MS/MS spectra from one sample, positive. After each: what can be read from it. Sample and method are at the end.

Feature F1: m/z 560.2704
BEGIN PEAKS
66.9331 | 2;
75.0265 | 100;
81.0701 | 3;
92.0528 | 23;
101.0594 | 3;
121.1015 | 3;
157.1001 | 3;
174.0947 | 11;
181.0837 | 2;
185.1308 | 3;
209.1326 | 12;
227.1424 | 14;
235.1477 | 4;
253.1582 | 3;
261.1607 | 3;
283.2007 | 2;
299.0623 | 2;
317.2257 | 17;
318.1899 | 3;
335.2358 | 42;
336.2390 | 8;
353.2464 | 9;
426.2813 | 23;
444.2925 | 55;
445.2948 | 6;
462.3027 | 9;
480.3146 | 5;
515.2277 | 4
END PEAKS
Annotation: Ion formula probably C27H46NO7S2+. (p = 0.67). It comes off at 4.4 min.
Structure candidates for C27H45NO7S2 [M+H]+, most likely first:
  12% CSCCNC(=O)CCC(C)C1CCC2C3C(=O)CC4CC(OS(=O)(=O)O)CCC4(C)C3CC(O)C12C (in silico)
  88% not listed
Peaks:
  480.3146 C27H46NO4S+ (SO3 lost)
  462.3027 C27H44NO3S+ (H2O4S lost)
  426.2813 C24H42O4S+•
  353.2464 C24H33O2+
  335.2358 C24H31O+
  317.2257 C24H29+
  235.1477 C18H19+
  227.1424 C16H19O+
  209.1326 C16H17+
  174.0947 C8H16NOS+
  92.0528 C3H10NS+
  75.0265 C3H7S+

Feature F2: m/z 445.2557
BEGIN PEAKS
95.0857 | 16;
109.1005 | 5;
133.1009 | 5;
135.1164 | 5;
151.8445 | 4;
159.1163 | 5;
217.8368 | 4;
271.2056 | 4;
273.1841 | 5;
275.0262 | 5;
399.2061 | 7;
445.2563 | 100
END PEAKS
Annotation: Ion formula probably C24H38NaO6+. (p = 0.72). It comes off at 4.4 min.
Peaks:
  445.2563 precursor
  273.1841 C18H25O2+
  271.2056 C19H27O+
  159.1163 C12H15+
  135.1164 C10H15+
  133.1009 C10H13+
  109.1005 C8H13+
  95.0857 C7H11+

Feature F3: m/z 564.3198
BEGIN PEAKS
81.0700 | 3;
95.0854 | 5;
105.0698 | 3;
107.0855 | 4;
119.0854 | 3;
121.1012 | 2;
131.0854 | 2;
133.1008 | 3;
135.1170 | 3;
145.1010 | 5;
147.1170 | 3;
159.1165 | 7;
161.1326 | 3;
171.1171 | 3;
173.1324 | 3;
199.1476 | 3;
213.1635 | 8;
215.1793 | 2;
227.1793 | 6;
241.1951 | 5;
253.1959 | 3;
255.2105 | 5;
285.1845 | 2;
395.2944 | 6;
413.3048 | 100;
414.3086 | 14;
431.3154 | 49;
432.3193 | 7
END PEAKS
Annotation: Ion C27H50NO9S+, likely [M+NH4]+ of C27H46O9S; structure open. It comes off at 4.5 min.

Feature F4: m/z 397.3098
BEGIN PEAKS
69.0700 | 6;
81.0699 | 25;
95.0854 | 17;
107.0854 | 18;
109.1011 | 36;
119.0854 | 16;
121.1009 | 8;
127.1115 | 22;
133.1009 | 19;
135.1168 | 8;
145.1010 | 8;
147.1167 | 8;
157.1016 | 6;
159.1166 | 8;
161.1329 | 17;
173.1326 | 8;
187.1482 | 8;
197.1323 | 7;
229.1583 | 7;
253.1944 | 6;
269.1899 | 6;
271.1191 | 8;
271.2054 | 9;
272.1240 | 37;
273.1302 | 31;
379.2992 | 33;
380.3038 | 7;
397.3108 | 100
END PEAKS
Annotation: Composition C27H41O2+; not identified further. Class: Steroids and steroid derivatives. (p = 0.97). It comes off at 4.3 min.
Peaks:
  397.3108 precursor
  379.2992 C27H39O+ (H2O lost)
  271.2054 C19H27O+
  269.1899 C19H25O+
  253.1944 C19H25+
  229.1583 C16H21O+
  197.1323 C15H17+
  187.1482 C14H19+
  173.1326 C13H17+
  161.1329 C12H17+
  159.1166 C12H15+
  157.1016 C12H13+
  147.1167 C11H15+
  145.1010 C11H13+
  135.1168 C10H15+
  133.1009 C10H13+
  127.1115 C8H15O+
  121.1009 C9H13+
  119.0854 C9H11+
  109.1011 C8H13+
  107.0854 C8H11+
  95.0854 C7H11+
  81.0699 C6H9+
  69.0700 C5H9+

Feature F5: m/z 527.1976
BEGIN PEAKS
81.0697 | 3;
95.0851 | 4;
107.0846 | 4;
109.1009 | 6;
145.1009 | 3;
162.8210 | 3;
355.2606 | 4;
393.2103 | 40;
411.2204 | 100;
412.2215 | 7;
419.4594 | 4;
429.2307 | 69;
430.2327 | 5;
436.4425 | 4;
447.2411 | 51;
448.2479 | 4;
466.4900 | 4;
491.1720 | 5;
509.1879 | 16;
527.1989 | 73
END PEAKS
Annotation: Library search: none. No confident formula. Neutral losses: H2O to 509.1879, SO3 to 447.2411. Small ions: 109.1009 C8H13+. It comes off at 4.4 min.

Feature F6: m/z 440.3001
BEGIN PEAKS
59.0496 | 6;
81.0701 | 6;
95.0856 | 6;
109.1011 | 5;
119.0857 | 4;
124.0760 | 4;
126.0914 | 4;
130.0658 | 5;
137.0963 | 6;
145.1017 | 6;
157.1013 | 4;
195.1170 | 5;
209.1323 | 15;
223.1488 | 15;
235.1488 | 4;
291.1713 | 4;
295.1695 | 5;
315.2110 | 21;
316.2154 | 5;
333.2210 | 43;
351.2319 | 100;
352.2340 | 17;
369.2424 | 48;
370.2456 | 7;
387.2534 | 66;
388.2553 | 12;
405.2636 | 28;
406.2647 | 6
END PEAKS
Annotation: Ion C24H42NO6+, likely [M+NH4]+ of C24H38O6; structure open. Class: Steroids and steroid derivatives. (p = 0.88). It comes off at 4.4 min.
Structure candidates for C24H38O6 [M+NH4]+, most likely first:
  15% CC(CCC(=O)O)C1CCC2C3C(=O)C(O)C4CC(O)CCC4(C)C3CC(O)C12C
  11% CC(CCC(=O)O)C1CCC2C3C(O)CC4CC(O)CCC4(C)C3C(=O)C(O)C12C
  5% CC(CCC(=O)O)C1CCC2C3C(O)CC4CC(=O)C(O)CC4(C)C3CC(O)C12C
  69% not listed
Peaks:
  405.2636 C24H37O5+ (H2O + NH3 lost)
  387.2534 C24H35O4+ (2 H2O + NH3 lost)
  369.2424 C24H33O3+ (H9NO3 lost)
  351.2319 C24H31O2+ (H11NO4 lost)
  235.1488 C18H19+
  223.1488 C17H19+
  209.1323 C16H17+
  195.1170 C15H15+
  145.1017 C11H13+
  137.0963 C9H13O+
  119.0857 C9H11+
  109.1011 C8H13+
  95.0856 C7H11+
  81.0701 C6H9+
  59.0496 C3H7O+

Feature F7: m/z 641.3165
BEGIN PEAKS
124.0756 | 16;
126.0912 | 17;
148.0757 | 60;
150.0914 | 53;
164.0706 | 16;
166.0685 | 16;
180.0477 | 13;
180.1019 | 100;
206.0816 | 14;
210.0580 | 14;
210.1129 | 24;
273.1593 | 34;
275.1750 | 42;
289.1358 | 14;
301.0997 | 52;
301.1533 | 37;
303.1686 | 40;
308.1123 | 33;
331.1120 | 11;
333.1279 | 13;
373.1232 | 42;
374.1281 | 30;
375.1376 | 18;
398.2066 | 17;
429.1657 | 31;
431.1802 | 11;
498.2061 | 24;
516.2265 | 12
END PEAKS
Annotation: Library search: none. No confident formula. Small ions: 150.0914 C9H12NO+, 126.0912 C7H12NO+, 124.0756 C7H10NO+. It comes off at 4.4 min.

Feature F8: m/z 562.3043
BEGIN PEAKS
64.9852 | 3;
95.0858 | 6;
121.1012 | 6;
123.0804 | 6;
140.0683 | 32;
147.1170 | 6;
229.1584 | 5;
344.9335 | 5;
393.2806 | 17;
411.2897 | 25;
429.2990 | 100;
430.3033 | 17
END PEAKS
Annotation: Ion C27H48NO9S+, likely [M+NH4]+ of C27H44O9S; structure open. It comes off at 4.3 min.

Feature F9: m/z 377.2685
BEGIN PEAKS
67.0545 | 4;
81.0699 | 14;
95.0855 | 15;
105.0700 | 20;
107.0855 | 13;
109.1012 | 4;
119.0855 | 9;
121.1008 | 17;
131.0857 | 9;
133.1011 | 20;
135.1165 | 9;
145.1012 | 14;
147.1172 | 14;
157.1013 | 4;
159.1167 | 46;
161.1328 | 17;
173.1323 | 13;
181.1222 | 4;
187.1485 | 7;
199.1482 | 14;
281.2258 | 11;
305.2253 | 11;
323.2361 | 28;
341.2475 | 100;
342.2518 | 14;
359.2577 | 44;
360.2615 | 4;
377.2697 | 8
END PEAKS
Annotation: [M+H-H2O]+ of C23H38O5; best candidate, uncertain: Norcholic acid, CC(CC(=O)O)C1CCC2C3C(O)CC4CC(O)CCC4(C)C3CC(O)C12C. Class: Steroids and steroid derivatives. (p = 0.57). It comes off at 4.3 min.
Structure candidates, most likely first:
  57% Norcholic acid, CC(CC(=O)O)C1CCC2C3C(O)CC4CC(O)CCC4(C)C3CC(O)C12C as [M+H-H2O]+
  6% Noravicholic acid, CC(CC(=O)O)C1C(O)CC2C3C(O)CC4CC(O)CCC4(C)C3CCC21C as [M+H-H2O]+
  5% CC(CC(=O)O)C1CCC2C3C=CC4CC(O)CCC4(C)C3CC(O)C12C as [M+H]+
  3% Norhyocholic acid, CC(CC(=O)O)C1CCC2C3C(O)C(O)C4CC(O)CCC4(C)C3CCC12C as [M+H-H2O]+
  29% not listed
Peaks:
  377.2697 precursor
  359.2577 C23H35O3+ (H2O lost)
  341.2475 C23H33O2+ (2 H2O lost)
  323.2361 C23H31O+ (3 H2O lost)
  305.2253 C23H29+ (H8O4 lost)
  281.2258 C21H29+ (C2H8O4 lost)
  199.1482 C15H19+
  187.1485 C14H19+
  181.1222 C11H17O2+
  173.1323 C13H17+
  161.1328 C12H17+
  159.1167 C12H15+
  157.1013 C12H13+
  147.1172 C11H15+
  145.1012 C11H13+
  135.1165 C10H15+
  133.1011 C10H13+
  131.0857 C10H11+
  121.1008 C9H13+
  119.0855 C9H11+
  109.1012 C8H13+
  107.0855 C8H11+
  105.0700 C8H9+
  95.0855 C7H11+
  81.0699 C6H9+
  67.0545 C5H7+

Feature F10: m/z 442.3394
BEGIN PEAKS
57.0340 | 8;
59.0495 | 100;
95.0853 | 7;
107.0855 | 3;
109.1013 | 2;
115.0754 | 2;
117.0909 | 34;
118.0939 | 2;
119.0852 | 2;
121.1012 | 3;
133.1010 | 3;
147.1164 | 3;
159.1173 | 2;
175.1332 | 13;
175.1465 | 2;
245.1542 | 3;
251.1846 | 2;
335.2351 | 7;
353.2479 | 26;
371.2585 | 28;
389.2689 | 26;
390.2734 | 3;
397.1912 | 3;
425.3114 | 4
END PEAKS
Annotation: [M+NH4]+ of C21H44O8; best candidate, uncertain: PPG (7), CC(O)COC(C)COC(C)COC(C)COC(C)COC(C)COC(C)CO. A better scan would help confirm this. (p = 0.68). It comes off at 4.3 min.
Structure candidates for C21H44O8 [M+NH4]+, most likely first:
  68% PPG (7), CC(O)COC(C)COC(C)COC(C)COC(C)COC(C)COC(C)CO
  32% not listed
Peaks:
  175.1332 C9H19O3+
  117.0909 C6H13O2+
  95.0853 C7H11+
  59.0495 C3H7O+
  57.0340 C3H5O+

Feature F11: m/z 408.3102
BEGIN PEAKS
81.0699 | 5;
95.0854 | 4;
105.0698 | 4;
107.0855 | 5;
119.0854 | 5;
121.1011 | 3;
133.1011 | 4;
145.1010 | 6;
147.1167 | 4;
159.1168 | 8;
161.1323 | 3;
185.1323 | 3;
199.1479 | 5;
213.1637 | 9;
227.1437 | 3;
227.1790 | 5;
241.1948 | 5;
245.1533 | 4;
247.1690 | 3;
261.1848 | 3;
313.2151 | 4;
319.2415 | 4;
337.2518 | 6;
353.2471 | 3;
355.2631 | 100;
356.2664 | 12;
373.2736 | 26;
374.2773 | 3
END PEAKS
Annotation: [M+NH4]+ of C24H38O4; a weak lead is 7alpha-hydroxy-3-oxo-5beta-cholan-24-oate, CC(CCC(=O)O)C1CCC2C3C(O)CC4CC(=O)CCC4(C)C3CCC12C or something close to it. Class: Steroids and steroid derivatives. (p = 0.69). It comes off at 4.3 min.
Structure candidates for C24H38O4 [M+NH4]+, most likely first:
  30% Apocholic acid, CC(CCC(=O)O)C1CCC2=C3CCC4CC(O)CCC4(C)C3CC(O)C21C
  12% 7alpha-hydroxy-3-oxo-5beta-cholan-24-oate, CC(CCC(=O)O)C1CCC2C3C(O)CC4CC(=O)CCC4(C)C3CCC12C
  58% not listed
Peaks:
  373.2736 C24H37O3+ (H2O + NH3 lost)
  355.2631 C24H35O2+ (2 H2O + NH3 lost)
  337.2518 C24H33O+ (H9NO3 lost)
  319.2415 C24H31+ (H11NO4 lost)
  213.1637 C16H21+
  199.1479 C15H19+
  159.1168 C12H15+
  145.1010 C11H13+
  133.1011 C10H13+
  119.0854 C9H11+
  107.0855 C8H11+
  105.0698 C8H9+
  95.0854 C7H11+
  81.0699 C6H9+

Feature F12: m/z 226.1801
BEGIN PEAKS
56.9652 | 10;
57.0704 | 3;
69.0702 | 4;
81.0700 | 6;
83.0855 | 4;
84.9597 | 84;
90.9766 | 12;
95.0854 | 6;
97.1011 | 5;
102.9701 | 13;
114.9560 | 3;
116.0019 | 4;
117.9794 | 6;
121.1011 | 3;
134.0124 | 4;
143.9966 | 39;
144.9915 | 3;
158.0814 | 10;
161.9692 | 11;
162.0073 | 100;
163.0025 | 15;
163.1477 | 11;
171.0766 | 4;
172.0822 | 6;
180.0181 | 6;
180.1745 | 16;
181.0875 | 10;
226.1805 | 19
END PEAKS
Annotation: Ion formula probably C13H24NO2+. A better scan would help confirm this. Some main peaks are unassigned, so the spectrum may be mixed. It comes off at 4.4 min.

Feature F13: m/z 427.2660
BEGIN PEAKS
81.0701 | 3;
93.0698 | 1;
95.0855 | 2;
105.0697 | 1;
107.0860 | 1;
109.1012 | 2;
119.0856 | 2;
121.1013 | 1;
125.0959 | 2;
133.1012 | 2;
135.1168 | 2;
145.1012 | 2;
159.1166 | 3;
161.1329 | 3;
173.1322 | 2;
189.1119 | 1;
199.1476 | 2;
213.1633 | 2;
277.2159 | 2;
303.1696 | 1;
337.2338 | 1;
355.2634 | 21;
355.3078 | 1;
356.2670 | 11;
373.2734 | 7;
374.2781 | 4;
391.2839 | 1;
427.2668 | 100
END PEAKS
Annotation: Composition C21H40NaO7+; not identified further. Another ion of the same compound would help confirm this. It comes off at 4.4 min.

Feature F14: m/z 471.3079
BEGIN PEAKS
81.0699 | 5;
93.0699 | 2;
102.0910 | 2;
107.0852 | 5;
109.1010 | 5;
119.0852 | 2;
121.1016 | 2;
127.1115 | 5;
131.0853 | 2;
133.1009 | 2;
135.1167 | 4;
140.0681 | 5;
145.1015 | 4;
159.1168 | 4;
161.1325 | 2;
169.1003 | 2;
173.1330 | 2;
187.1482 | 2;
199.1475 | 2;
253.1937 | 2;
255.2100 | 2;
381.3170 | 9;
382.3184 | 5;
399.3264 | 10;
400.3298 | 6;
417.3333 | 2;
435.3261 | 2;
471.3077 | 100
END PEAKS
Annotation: Ion formula probably C27H44NaO5+. (p = 0.69). It comes off at 4.5 min.
Structure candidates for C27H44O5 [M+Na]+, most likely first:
  14% CC(=CCCC(C)C1CCC2C3C(O)CC4CC(O)CCC4(C)C3CC(O)C12C)C(=O)O
  6% 2-Deoxyecdysone, CC(C(O)CCC(C)(C)O)C1CCC2(O)C3=CC(=O)C4CC(O)CCC4(C)C3CCC12C
  80% not listed
Peaks:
  471.3077 precursor
  255.2100 C19H27+
  199.1475 C15H19+
  187.1482 C14H19+
  173.1330 C13H17+
  169.1003 C13H13+
  161.1325 C12H17+
  159.1168 C12H15+
  145.1015 C11H13+
  135.1167 C10H15+
  133.1009 C10H13+
  131.0853 C10H11+
  127.1115 C8H15O+
  121.1016 C9H13+
  119.0852 C9H11+
  109.1010 C8H13+
  107.0852 C8H11+
  93.0699 C7H9+
  81.0699 C6H9+

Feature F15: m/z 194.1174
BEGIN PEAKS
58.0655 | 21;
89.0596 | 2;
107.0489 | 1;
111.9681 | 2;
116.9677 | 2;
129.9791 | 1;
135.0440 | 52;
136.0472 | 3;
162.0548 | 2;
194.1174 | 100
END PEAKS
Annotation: [M]+ of C11H16NO2; best candidate, uncertain: (4-carboxyphenyl)methyl-trimethylazanium, C[N+](C)(C)Cc1ccc(C(=O)O)cc1. (p = 0.57). It comes off at 4.3 min.
Structure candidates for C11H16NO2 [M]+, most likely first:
  57% (4-carboxyphenyl)methyl-trimethylazanium, C[N+](C)(C)Cc1ccc(C(=O)O)cc1
  6% (3-carboxyphenyl)methyl-trimethylazanium, C[N+](C)(C)Cc1cccc(C(=O)O)c1
  37% not listed
Peaks:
  194.1174 precursor
  135.0440 C8H7O2+ (C3H9N lost)
  58.0655 C3H8N+

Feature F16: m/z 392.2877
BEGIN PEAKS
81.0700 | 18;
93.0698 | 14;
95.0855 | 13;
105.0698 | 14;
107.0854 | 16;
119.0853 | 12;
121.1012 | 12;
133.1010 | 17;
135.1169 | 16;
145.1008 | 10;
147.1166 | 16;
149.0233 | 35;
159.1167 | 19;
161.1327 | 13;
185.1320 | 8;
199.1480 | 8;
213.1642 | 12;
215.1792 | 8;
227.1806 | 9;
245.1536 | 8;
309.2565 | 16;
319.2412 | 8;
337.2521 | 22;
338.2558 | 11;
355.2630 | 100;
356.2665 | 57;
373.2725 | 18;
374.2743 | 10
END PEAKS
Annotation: [M+H]+ of C24H38O4; probably 12-Ketolithocholic acid, CC(CCC(=O)O)C1CCC2C3CCC4CC(O)CCC4(C)C3CC(=O)C12C or a near isomer. Class: Steroids and steroid derivatives. What was isolated is the M+1 isotope of that ion. (p = 0.78). It comes off at 4.3 min.

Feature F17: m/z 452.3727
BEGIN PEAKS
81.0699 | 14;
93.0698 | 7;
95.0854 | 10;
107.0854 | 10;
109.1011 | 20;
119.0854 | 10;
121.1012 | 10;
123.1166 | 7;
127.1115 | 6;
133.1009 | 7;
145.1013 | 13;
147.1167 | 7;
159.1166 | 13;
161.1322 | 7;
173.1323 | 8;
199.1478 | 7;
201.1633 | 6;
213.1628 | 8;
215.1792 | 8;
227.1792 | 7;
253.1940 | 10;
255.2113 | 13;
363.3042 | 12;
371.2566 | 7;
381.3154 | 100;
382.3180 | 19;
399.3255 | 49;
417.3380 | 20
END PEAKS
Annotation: Ion C27H50NO4+, likely [M+NH4]+ of C27H46O4; structure open. Class: Steroids and steroid derivatives. (p = 0.97). It comes off at 4.5 min.
Structure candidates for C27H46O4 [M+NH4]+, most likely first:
  12% 3alpha,7alpha,12alpha-trihydroxy-5beta-cholestan-26-al, CC(C=O)CCCC(C)C1CCC2C3C(O)CC4CC(O)CCC4(C)C3CC(O)C12C
  4% 5-Cholestene-3beta,7alpha,12alpha,25-tetrol, CC(CCCC(C)(C)O)C1CCC2C3C(O)C=C4CC(O)CCC4(C)C3CC(O)C12C
  3% CC(CCC(O)C(C)(C)O)C1CCC2C3C(O)CC4CC(=O)CCC4(C)C3CCC12C
  81% not listed
Peaks:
  417.3380 C27H45O3+ (H2O + NH3 lost)
  399.3255 C27H43O2+ (2 H2O + NH3 lost)
  381.3154 C27H41O+ (H9NO3 lost)
  363.3042 C27H39+ (H11NO4 lost)
  227.1792 C17H23+
  215.1792 C16H23+
  213.1628 C16H21+
  201.1633 C15H21+
  199.1478 C15H19+
  173.1323 C13H17+
  161.1322 C12H17+
  159.1166 C12H15+
  147.1167 C11H15+
  145.1013 C11H13+
  133.1009 C10H13+
  127.1115 C8H15O+
  123.1166 C9H15+
  121.1012 C9H13+
  119.0854 C9H11+
  109.1011 C8H13+
  107.0854 C8H11+
  95.0854 C7H11+
  93.0698 C7H9+
  81.0699 C6H9+

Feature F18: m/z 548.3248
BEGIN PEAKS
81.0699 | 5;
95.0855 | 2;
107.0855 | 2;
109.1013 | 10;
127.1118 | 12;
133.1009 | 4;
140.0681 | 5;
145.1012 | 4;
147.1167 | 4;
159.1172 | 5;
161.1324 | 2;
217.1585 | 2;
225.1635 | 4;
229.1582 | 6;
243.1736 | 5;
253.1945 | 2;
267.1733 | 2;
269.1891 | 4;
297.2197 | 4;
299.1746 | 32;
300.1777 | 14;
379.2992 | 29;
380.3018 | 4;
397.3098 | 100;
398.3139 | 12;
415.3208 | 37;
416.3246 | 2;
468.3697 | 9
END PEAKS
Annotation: Ion formula probably C27H50NO8S+. It comes off at 4.3 min.

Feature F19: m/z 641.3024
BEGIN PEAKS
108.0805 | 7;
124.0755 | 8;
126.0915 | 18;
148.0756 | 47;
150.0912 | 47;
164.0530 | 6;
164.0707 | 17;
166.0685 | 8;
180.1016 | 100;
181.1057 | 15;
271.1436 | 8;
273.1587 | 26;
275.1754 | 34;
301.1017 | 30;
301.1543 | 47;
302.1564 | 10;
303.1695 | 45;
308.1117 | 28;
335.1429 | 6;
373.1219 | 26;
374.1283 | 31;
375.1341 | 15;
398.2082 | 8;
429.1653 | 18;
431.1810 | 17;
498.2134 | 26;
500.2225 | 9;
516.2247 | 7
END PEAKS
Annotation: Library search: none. No confident formula. Small ions: 150.0912 C9H12NO+, 126.0915 C7H12NO+, 124.0755 C7H10NO+, 108.0805 C7H10N+. It comes off at 4.4 min.

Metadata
Organism or sample type: Mus musculus
Mass spectrometer: Q Exactive
Preparation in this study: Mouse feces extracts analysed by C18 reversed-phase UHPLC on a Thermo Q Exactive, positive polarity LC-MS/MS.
Run details: genotype: wild type; material: feces; medium: low-fat diet
Dataset: SEED - Fpr1
Tags: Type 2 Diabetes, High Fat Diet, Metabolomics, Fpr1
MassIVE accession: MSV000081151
